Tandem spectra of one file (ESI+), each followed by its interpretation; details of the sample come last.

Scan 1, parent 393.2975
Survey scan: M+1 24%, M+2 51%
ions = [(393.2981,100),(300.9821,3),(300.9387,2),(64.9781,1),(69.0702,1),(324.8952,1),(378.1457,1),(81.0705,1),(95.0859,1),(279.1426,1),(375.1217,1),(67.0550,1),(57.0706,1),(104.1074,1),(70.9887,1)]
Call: Ion formula probably C22H42NaO4+. This spectrum alone may not be enough to confirm it. RT = 525 s Collision energy 40.

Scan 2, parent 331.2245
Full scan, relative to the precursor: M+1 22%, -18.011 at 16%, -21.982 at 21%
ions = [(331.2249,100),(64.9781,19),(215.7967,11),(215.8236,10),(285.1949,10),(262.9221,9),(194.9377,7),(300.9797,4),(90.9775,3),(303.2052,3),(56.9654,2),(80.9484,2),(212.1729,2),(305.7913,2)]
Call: Composition C19H32NaO3+; not identified further. Another ion of the same compound would help confirm this. RT = 525 s Collision energy 40.

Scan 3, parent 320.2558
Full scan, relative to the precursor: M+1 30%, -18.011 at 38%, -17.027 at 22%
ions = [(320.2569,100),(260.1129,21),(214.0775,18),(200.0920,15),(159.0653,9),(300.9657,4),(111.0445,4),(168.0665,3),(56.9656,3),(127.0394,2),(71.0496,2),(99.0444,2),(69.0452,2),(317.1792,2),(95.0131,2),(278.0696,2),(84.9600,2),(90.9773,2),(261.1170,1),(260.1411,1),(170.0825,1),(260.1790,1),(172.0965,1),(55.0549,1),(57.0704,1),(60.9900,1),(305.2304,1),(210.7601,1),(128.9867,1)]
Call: Fragments with one fitting formula: 111.0445 C6H7O2+, 99.0444 C5H7O2+, 95.0131 C5H3O2+, 71.0496 C4H7O+, 69.0452 C3H5N2+, 57.0704 C4H9+, 55.0549 C4H7+. RT = 525 s Collision energy 40.

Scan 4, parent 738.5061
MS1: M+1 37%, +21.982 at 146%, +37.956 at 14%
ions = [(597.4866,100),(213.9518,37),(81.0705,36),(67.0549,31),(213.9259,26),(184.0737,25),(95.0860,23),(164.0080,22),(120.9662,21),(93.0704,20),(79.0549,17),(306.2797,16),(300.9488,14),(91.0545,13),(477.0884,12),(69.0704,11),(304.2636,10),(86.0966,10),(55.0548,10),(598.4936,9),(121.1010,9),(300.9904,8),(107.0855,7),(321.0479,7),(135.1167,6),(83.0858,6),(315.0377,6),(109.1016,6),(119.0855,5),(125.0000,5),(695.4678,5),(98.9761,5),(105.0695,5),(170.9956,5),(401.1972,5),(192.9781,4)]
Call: Ion formula probably C41H73NO8P+. RT = 524 s Collision energy 40.

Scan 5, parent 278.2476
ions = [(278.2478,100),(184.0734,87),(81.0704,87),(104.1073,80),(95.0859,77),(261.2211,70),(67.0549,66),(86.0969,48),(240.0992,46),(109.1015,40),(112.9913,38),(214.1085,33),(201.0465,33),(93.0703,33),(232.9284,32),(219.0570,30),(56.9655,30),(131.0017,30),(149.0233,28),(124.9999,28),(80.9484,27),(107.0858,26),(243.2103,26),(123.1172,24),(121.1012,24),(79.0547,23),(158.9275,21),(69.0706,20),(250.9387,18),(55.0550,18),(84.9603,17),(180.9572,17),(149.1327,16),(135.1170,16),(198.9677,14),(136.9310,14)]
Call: Mass differences fit NH3 to 261.2211. Fragments with one fitting formula: 149.1327 C11H17+, 135.1170 C10H15+, 123.1172 C9H15+, 121.1012 C9H13+, 109.1015 C8H13+, 107.0858 C8H11+, 104.1073 C5H14NO+, 95.0859 C7H11+, 93.0703 C7H9+, 86.0969 C5H12N+, 81.0704 C6H9+, 79.0547 C6H7+, 69.0706 C5H9+, 67.0549 C5H7+, 55.0550 C4H7+. The spectrum may be mixed. RT = 525 s Collision energy 40.

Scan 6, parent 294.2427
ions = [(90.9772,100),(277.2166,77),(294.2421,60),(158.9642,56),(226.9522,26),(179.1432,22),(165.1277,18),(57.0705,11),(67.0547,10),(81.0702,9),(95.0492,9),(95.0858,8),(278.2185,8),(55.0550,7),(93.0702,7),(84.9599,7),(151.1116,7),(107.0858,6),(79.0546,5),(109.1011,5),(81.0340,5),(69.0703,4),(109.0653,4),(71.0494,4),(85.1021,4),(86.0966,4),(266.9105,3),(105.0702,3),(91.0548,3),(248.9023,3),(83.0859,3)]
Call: Composition C18H32NO2+; not identified further. A better scan would help confirm this. The spectrum may be mixed. RT = 525 s Collision energy 40.

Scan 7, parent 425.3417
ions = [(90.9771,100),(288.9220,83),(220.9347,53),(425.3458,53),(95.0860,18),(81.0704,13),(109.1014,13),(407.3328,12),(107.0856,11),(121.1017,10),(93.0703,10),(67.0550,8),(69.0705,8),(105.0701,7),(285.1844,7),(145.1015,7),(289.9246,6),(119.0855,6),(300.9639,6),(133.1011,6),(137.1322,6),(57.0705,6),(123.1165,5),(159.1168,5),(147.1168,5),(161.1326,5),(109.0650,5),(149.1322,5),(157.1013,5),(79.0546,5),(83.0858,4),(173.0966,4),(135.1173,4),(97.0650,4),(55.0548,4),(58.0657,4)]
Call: Ion formula probably C29H45O2+. Another ion of the same compound would help confirm this. The spectrum may be mixed. RT = 525 s Collision energy 40.

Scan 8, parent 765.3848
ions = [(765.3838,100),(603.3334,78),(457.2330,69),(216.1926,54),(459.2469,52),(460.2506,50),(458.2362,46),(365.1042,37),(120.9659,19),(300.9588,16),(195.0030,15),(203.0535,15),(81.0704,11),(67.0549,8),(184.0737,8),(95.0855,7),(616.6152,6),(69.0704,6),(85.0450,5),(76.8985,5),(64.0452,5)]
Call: Mass differences fit C6H10O5 to 603.3334. Fragments with one fitting formula: 95.0855 C7H11+, 81.0704 C6H9+, 69.0704 C5H9+, 67.0549 C5H7+. The spectrum may be mixed. RT = 525 s Collision energy 40.

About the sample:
Source: Triticum aestivum
MS platform: Thermo Q Exactive HF-X Orbitrap
This injection: strain: Zhengmai 7698; material: grain; method: positive polarity, C18; extract: 80% methanol; sample source: wheat grains; cultivar: ZM7698
Data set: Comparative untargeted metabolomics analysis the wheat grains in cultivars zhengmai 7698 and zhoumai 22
